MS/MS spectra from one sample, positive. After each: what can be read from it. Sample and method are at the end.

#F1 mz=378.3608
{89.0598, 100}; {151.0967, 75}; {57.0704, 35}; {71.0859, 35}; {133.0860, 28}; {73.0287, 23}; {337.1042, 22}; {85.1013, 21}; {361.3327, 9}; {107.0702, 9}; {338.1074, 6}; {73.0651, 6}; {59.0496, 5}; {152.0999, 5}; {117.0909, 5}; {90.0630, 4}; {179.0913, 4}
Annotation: [M+NH4]+ of C21H44O4; a weak lead is 2-[2-(2-pentadecoxyethoxy)ethoxy]ethanol, CCCCCCCCCCCCCCCOCCOCCOCCO or something close to it. Likely class: Organooxygen compounds. tR 322 s.
Candidates for C21H44O4 [M+NH4]+, with the chance of each: 2-[2-(2-pentadecoxyethoxy)ethoxy]ethanol, CCCCCCCCCCCCCCCOCCOCCOCCO: 0.69; something else: 0.31
Fragment ions: 57.0704 C4H9+; 59.0496 C3H7O+; 71.0859 C5H11+; 73.0287 C3H5O2+; 73.0651 C4H9O+; 85.1013 C6H13+; 107.0702 C4H11O3+; 117.0909 C6H13O2+; 151.0967 C6H15O4+; 361.3327 C21H45O4+ (loss of NH3)

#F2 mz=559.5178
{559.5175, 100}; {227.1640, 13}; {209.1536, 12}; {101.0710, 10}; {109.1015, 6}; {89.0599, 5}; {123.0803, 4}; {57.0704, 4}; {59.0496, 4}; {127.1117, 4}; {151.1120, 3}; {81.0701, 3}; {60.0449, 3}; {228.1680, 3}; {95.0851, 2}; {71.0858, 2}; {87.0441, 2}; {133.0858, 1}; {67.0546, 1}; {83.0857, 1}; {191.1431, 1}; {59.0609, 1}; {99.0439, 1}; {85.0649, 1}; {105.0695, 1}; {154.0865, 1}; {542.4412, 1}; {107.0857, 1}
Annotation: [M+Na]+ of C34H68N2O2; a weak lead is N-[2-(hexadecanoylamino)ethyl]hexadecanamide, CCCCCCCCCCCCCCCC(=O)NCCNC(=O)CCCCCCCCCCCCCCC or something close to it. Likely class: Fatty Acyls. This ion alone may not settle the call. tR 322 s.
Fragment ions: 57.0704 C4H9+; 59.0496 C3H7O+; 59.0609 C2H7N2+; 60.0449 C2H6NO+; 67.0546 C5H7+; 71.0858 C5H11+; 81.0701 C6H9+; 83.0857 C6H11+; 85.0649 C5H9O+; 87.0441 C4H7O2+; 95.0851 C7H11+; 99.0439 C5H7O2+; 101.0710 C4H9N2O+; 105.0695 C8H9+; 107.0857 C8H11+; 109.1015 C8H13+; 123.0803 C8H11O+; 127.1117 C8H15O+; 151.1120 C10H15O+; 154.0865 C8H12NO2+; 191.1431 C13H19O+; 209.1536 C13H21O2+; 559.5175 precursor

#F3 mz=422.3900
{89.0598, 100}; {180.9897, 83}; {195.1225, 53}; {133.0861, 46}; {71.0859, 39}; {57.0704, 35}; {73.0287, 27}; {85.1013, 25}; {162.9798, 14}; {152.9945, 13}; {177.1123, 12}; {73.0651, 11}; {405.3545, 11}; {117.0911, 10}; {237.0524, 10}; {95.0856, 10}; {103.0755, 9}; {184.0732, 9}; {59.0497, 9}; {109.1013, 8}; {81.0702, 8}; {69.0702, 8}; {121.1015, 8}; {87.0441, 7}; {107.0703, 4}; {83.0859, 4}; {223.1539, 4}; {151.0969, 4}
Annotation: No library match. Formula: undetermined. Small ions: 121.1015 C9H13+, 109.1013 C8H13+, 95.0856 C7H11+, 89.0598 C4H9O2+, 87.0441 C4H7O2+, 85.1013 C6H13+, 81.0702 C6H9+, 73.0287 C3H5O2+, 71.0859 C5H11+, 69.0702 C5H9+, 59.0497 C3H7O+, 57.0704 C4H9+. Commonly read as 89.0598 (polyethylene glycol unit), though other structures fit. tR 322 s.

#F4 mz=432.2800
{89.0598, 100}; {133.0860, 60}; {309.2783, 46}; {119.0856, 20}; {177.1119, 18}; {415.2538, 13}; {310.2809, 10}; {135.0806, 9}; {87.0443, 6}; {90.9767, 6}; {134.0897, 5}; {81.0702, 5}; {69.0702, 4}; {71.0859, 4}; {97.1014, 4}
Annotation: [M+NH4]+ of C18H38O10, probably Nonaethylene glycol, OCCOCCOCCOCCOCCOCCOCCOCCOCCO. Likely class: Organooxygen compounds. tR 322 s.
Candidates for C18H38O10 [M+NH4]+, with the chance of each: Nonaethylene glycol, OCCOCCOCCOCCOCCOCCOCCOCCOCCO: 0.88; something else: 0.12
Fragment ions: 69.0702 C5H9+; 71.0859 C5H11+; 81.0702 C6H9+; 87.0443 C4H7O2+; 89.0598 C4H9O2+; 119.0856 C9H11+; 133.0860 C6H13O3+; 135.0806 C9H11O+; 177.1119 C8H17O4+; 415.2538 C18H39O10+ (loss of NH3)

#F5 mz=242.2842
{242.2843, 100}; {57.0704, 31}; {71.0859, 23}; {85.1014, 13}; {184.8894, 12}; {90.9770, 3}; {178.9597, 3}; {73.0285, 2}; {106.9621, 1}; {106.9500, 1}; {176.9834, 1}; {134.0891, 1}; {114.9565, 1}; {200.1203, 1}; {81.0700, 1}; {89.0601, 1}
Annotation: The ion is C16H36N+. Likely class: Organonitrogen compounds. A better scan would help confirm this. tR 323 s.
Fragment ions: 57.0704 C4H9+; 71.0859 C5H11+; 85.1014 C6H13+; 242.2843 precursor

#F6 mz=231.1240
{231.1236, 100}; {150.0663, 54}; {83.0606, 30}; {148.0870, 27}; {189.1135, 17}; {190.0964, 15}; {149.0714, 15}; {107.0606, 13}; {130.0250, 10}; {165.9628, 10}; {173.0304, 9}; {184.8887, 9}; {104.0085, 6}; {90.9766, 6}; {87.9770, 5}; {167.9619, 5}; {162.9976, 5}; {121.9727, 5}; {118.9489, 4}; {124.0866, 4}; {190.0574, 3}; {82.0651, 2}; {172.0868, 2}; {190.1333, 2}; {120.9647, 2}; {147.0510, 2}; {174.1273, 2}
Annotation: Likely formula C12H14N4O ([M+H]+, ion C12H15N4O+). A better scan would help confirm this. tR 325 s.
Fragment ions: 83.0606 C4H7N2+; 107.0606 C6H7N2+; 124.0866 C6H10N3+; 148.0870 C8H10N3+ (loss of C4H5NO); 149.0714 C8H9N2O+ (loss of C4H6N2); 150.0663 C7H8N3O+ (loss of C5H7N); 189.1135 C10H13N4+ (loss of C2H2O); 231.1236 precursor

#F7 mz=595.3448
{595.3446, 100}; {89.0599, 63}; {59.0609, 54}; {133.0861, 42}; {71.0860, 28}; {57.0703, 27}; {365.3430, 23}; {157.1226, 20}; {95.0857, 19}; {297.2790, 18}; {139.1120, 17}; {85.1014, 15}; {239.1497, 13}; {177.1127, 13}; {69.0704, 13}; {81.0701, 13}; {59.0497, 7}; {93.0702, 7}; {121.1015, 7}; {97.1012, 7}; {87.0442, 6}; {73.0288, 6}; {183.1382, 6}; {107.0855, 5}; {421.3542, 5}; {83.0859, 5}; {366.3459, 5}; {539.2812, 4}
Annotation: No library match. Formula: undetermined. Small ions: 121.1015 C9H13+, 107.0855 C8H11+, 97.1012 C7H13+, 95.0857 C7H11+, 93.0702 C7H9+, 89.0599 C4H9O2+, 87.0442 C4H7O2+, 85.1014 C6H13+, 83.0859 C6H11+, 81.0701 C6H9+, 73.0288 C3H5O2+, 71.0860 C5H11+, 69.0704 C5H9+, 59.0609 C2H7N2+, 59.0497 C3H7O+, 57.0703 C4H9+. Commonly read as 89.0599 (polyethylene glycol unit), though other structures fit. tR 325 s.

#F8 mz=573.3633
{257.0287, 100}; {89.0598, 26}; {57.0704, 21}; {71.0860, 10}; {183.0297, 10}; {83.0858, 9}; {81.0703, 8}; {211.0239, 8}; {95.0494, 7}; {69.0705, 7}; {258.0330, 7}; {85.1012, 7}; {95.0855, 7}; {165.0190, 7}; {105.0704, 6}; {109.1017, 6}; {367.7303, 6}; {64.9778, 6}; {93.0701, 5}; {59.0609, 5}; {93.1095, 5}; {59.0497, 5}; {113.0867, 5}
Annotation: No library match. Formula: undetermined. Small ions: 109.1017 C8H13+, 105.0704 C8H9+, 95.0855 C7H11+, 93.0701 C7H9+, 89.0598 C4H9O2+, 85.1012 C6H13+, 83.0858 C6H11+, 81.0703 C6H9+, 71.0860 C5H11+, 69.0705 C5H9+, 59.0609 C2H7N2+, 57.0704 C4H9+. Commonly read as 89.0598 (polyethylene glycol unit), though other structures fit. tR 326 s.

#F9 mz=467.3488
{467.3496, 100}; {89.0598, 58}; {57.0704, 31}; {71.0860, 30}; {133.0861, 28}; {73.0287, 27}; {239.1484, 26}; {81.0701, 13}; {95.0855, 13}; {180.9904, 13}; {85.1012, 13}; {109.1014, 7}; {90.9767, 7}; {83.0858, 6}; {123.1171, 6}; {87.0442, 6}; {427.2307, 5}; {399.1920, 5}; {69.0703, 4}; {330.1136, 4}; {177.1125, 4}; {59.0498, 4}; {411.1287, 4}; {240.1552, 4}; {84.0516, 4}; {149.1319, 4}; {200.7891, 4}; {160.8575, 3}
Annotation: Likely formula C29H48O3 ([M+Na]+, ion C29H48NaO3+). Likely class: Steroids and steroid derivatives. This ion alone may not settle the call. tR 327 s.
Fragment ions: 57.0704 C4H9+; 59.0498 C3H7O+; 69.0703 C5H9+; 71.0860 C5H11+; 73.0287 C3H5O2+; 81.0701 C6H9+; 83.0858 C6H11+; 85.1012 C6H13+; 87.0442 C4H7O2+; 95.0855 C7H11+; 109.1014 C8H13+; 123.1171 C9H15+; 149.1319 C11H17+; 467.3496 precursor

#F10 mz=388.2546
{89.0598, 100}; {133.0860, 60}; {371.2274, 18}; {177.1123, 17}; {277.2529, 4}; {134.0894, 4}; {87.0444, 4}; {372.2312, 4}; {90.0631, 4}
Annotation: [M+NH4]+ of C16H34O9, probably Octaethylene glycol, OCCOCCOCCOCCOCCOCCOCCOCCO. Likely class: Organooxygen compounds. tR 327 s.
Candidates for C16H34O9 [M+NH4]+, with the chance of each: Octaethylene glycol, OCCOCCOCCOCCOCCOCCOCCOCCO: 0.90; something else: 0.10
Fragment ions: 87.0444 C4H7O2+; 89.0598 C4H9O2+; 133.0860 C6H13O3+; 177.1123 C8H17O4+; 371.2274 C16H35O9+ (loss of NH3)

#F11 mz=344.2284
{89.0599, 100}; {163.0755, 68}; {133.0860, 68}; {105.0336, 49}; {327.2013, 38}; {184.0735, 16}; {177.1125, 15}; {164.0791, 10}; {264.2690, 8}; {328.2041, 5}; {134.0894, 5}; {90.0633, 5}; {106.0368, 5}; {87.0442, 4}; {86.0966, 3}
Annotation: [M+NH4]+ of C14H30O8, probably heptaethylene glycol, OCCOCCOCCOCCOCCOCCOCCO. Likely class: Organooxygen compounds. tR 327 s.
Candidates for C14H30O8 [M+NH4]+, with the chance of each: heptaethylene glycol, OCCOCCOCCOCCOCCOCCOCCO: 0.88; something else: 0.12
Fragment ions: 87.0442 C4H7O2+; 89.0599 C4H9O2+; 105.0336 C7H5O+; 133.0860 C6H13O3+; 163.0755 C10H11O2+; 177.1125 C8H17O4+; 184.0735 C9H12O4+•; 327.2013 C14H31O8+ (loss of NH3)

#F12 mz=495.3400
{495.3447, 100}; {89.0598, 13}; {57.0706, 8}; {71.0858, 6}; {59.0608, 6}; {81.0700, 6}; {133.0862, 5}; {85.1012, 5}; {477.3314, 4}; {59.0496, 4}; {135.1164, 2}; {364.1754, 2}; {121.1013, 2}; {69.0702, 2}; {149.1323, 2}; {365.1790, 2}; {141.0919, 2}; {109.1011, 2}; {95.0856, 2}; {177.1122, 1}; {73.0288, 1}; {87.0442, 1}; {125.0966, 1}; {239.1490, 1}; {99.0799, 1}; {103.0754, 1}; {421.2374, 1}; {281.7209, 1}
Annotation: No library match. Tentative formulas, best first: C27H47N2O6+ (93% of fragment height). Mass differences fit H2O to 477.3314. Small ions: 149.1323 C11H17+, 141.0919 C8H13O2+, 135.1164 C10H15+, 125.0966 C8H13O+, 121.1013 C9H13+, 109.1011 C8H13+, 95.0856 C7H11+, 89.0598 C4H9O2+, 87.0442 C4H7O2+, 85.1012 C6H13+, 81.0700 C6H9+, 73.0288 C3H5O2+, 71.0858 C5H11+, 69.0702 C5H9+, 59.0608 C2H7N2+, 59.0496 C3H7O+, 57.0706 C4H9+. Commonly read as 89.0598 (polyethylene glycol unit), though other structures fit. tR 328 s.

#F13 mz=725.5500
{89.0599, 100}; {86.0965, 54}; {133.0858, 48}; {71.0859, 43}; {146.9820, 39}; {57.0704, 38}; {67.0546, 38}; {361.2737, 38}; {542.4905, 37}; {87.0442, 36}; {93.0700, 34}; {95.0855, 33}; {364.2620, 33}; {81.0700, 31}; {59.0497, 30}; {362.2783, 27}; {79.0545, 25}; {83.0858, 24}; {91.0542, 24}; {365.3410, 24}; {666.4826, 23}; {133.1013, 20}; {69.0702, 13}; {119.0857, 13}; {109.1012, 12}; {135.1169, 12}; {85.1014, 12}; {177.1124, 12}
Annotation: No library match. Formula: undetermined. Small ions: 135.1169 C10H15+, 133.1013 C10H13+, 119.0857 C9H11+, 109.1012 C8H13+, 95.0855 C7H11+, 93.0700 C7H9+, 91.0542 C7H7+, 89.0599 C4H9O2+, 87.0442 C4H7O2+, 86.0965 C5H12N+, 85.1014 C6H13+, 83.0858 C6H11+, 81.0700 C6H9+, 79.0545 C6H7+, 71.0859 C5H11+, 69.0702 C5H9+, 67.0546 C5H7+, 59.0497 C3H7O+, 57.0704 C4H9+. Commonly read as 91.0542 (benzyl or tropylium), 89.0599 (polyethylene glycol unit), 86.0965 (leucine or isoleucine immonium), though other structures fit. tR 329 s.

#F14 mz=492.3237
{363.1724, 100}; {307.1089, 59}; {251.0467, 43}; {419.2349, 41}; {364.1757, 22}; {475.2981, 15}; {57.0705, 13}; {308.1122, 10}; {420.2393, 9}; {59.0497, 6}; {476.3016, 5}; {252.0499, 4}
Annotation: Tentatively bis(2,4-ditert-butylphenyl) hydrogen phosphate, CC(C)(C)c1ccc(OP(=O)(O)Oc2ccc(C(C)(C)C)cc2C(C)(C)C)c(C(C)(C)C)c1 (C28H43O4P, [M+NH4]+). Likely class: Organic phosphoric acids and derivatives. tR 329 s.
Candidates for C28H43O4P [M+NH4]+, with the chance of each: bis(2,4-ditert-butylphenyl) hydrogen phosphate, CC(C)(C)c1ccc(OP(=O)(O)Oc2ccc(C(C)(C)C)cc2C(C)(C)C)c(C(C)(C)C)c1: 0.64; bis(2,6-ditert-butylphenyl) hydrogen phosphate, CC(C)(C)c1cccc(C(C)(C)C)c1OP(=O)(O)Oc1c(C(C)(C)C)cccc1C(C)(C)C: 0.04; bis(3,5-ditert-butylphenyl) hydrogen phosphate, CC(C)(C)c1cc(OP(=O)(O)Oc2cc(C(C)(C)C)cc(C(C)(C)C)c2)cc(C(C)(C)C)c1: 0.03; something else: 0.29
Fragment ions: 57.0705 C4H9+; 59.0497 C3H7O+; 251.0467 C12H12O4P+; 307.1089 C16H20O4P+; 363.1724 C20H28O4P+; 419.2349 C24H36O4P+ (loss of C4H11N); 475.2981 C28H44O4P+ (loss of NH3)

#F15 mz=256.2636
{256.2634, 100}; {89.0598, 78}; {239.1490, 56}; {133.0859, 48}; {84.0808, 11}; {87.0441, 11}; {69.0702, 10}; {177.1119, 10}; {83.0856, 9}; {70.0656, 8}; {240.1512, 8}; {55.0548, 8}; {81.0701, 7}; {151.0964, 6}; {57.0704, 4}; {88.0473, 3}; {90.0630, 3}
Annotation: Best ion formula, uncertain: C16H34NO+. A better scan would help confirm this. Much of the strong signal is not assigned to this ion. tR 329 s.

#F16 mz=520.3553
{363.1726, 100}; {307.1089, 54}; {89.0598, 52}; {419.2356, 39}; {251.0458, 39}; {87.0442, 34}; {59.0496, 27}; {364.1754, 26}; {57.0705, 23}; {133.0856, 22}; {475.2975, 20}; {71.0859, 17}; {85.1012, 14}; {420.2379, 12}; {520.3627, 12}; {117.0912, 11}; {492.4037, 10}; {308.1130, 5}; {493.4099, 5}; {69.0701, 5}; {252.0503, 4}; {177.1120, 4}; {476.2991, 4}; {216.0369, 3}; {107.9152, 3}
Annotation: Likely formula C30H47O4P ([M+NH4]+, ion C30H51NO4P+). tR 329 s.
Candidates for C30H47O4P [M+NH4]+, with the chance of each: bis(2,4-ditert-butylphenyl) ethyl phosphate, CCOP(=O)(Oc1ccc(C(C)(C)C)cc1C(C)(C)C)Oc1ccc(C(C)(C)C)cc1C(C)(C)C: 0.49; bis(4-nonylphenyl) hydrogen phosphate, CCCCCCCCCc1ccc(OP(=O)(O)Oc2ccc(CCCCCCCCC)cc2)cc1: 0.03; something else: 0.48
Fragment ions: 57.0705 C4H9+; 59.0496 C3H7O+; 69.0701 C5H9+; 71.0859 C5H11+; 85.1012 C6H13+; 251.0458 C12H12O4P+; 307.1089 C16H20O4P+; 363.1726 C20H28O4P+; 419.2356 C24H36O4P+; 475.2975 C28H44O4P+ (loss of C2H7N)

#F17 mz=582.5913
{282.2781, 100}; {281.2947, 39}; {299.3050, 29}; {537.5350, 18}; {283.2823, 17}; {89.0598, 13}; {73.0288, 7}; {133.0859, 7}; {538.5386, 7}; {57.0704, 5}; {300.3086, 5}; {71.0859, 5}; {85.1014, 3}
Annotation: Best ion formula, uncertain: C36H76N3O2+. tR 329 s.
Candidates for C36H72N2O2 [M+NH4]+, with the chance of each: N-[2-(hexadecanoylamino)ethyl]octadecanamide, CCCCCCCCCCCCCCCCCC(=O)NCCNC(=O)CCCCCCCCCCCCCCC: 0.16; something else: 0.84
Fragment ions: 57.0704 C4H9+; 71.0859 C5H11+; 73.0288 C3H5O2+; 281.2947 C18H37N2+; 282.2781 C18H36NO+; 299.3050 C18H39N2O+; 537.5350 C34H69N2O2+ (loss of C2H7N)

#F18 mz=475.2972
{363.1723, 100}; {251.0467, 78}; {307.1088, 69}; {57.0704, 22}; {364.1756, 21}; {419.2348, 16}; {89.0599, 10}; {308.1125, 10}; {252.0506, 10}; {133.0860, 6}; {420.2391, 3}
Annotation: Likely formula C28H43O4P ([M+H]+, ion C28H44O4P+). Likely class: Organic phosphoric acids and derivatives. tR 330 s.
Candidates for C28H43O4P [M+H]+, with the chance of each: bis(2,4-ditert-butylphenyl) hydrogen phosphate, CC(C)(C)c1ccc(OP(=O)(O)Oc2ccc(C(C)(C)C)cc2C(C)(C)C)c(C(C)(C)C)c1: 0.30; bis(2,6-ditert-butylphenyl) hydrogen phosphate, CC(C)(C)c1cccc(C(C)(C)C)c1OP(=O)(O)Oc1c(C(C)(C)C)cccc1C(C)(C)C: 0.07; CC(C)(C)CC(C)(C)c1ccc(OP(=O)(O)Oc2ccc(C(C)(C)CC(C)(C)C)cc2)cc1: 0.04; bis(3,5-ditert-butylphenyl) hydrogen phosphate, CC(C)(C)c1cc(OP(=O)(O)Oc2cc(C(C)(C)C)cc(C(C)(C)C)c2)cc(C(C)(C)C)c1: 0.03; something else: 0.56
Fragment ions: 57.0704 C4H9+; 251.0467 C12H12O4P+; 307.1088 C16H20O4P+; 363.1723 C20H28O4P+; 419.2348 C24H36O4P+ (loss of C4H8)

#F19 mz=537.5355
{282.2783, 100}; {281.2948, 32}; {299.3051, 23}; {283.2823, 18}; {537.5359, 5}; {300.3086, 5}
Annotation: [M+H]+ of C34H68N2O2; a weak lead is N-[2-(hexadecanoylamino)ethyl]hexadecanamide, CCCCCCCCCCCCCCCC(=O)NCCNC(=O)CCCCCCCCCCCCCCC or something close to it. Likely class: Fatty Acyls. tR 331 s.
Candidates for C34H68N2O2 [M+H]+, with the chance of each: N-[2-(hexadecanoylamino)ethyl]hexadecanamide, CCCCCCCCCCCCCCCC(=O)NCCNC(=O)CCCCCCCCCCCCCCC: 0.68; something else: 0.32
Fragment ions: 281.2948 C18H37N2+; 282.2783 C18H36NO+; 299.3051 C18H39N2O+; 537.5359 precursor

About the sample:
Species: Homo sapiens
MS platform: Q Exactive
Study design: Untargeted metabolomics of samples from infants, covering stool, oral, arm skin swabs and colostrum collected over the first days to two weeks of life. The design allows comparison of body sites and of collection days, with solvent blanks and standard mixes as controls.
Material: feces
Time: day 1
Extract: ethanol-water (9:1)
Method: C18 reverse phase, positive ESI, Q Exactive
